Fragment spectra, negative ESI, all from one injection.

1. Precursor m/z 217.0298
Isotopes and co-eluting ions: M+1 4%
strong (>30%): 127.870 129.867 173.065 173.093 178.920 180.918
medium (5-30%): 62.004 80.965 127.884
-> Reads as inorganic or metal-containing ion. A better scan would help confirm this. RT 1.7 min. CE 30.

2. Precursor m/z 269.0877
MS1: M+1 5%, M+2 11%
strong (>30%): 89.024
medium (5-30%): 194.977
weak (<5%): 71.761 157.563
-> Composition C9H17O9-; not identified further. RT 1.7 min. CE 30.
Annotated peaks: m/z 89.024 C3H5O3-

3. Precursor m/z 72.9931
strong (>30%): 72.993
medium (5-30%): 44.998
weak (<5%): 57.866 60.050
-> Tentatively glyoxylate, O=CC(=O)O (C2H2O3, [M-H]-). A better scan would help confirm this. RT 1.7 min. CE 30.
Annotated peaks: m/z 44.998 CHO2- (loss of CO) | m/z 72.993 C2HO3- (precursor)
Candidates for C2H2O3 [M-H]-, with the chance of each: 51% glyoxylate, O=CC(=O)O | 8% 2,4-dioxabicyclo[1.1.0]butan-1-ol, OC12OC1O2 | 5% 3-hydroxyoxiran-2-one, O=C1OC1O | 4% dioxet-3-ol, Oc1coo1 | 32% other

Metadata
Organism or sample type: Lacticaseibacillus casei
Instrument: Thermo Orbitrap Exploris 120
Study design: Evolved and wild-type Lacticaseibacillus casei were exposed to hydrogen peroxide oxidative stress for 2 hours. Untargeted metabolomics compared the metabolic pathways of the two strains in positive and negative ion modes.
Treatment: hydrogen peroxide oxidative stress
Medium: MRS
Time: 2 hours
Genotype: wild type
Dose: 1.5 mM
Method: negative ion mode, reversed phase
Material: bacterial cells
Project: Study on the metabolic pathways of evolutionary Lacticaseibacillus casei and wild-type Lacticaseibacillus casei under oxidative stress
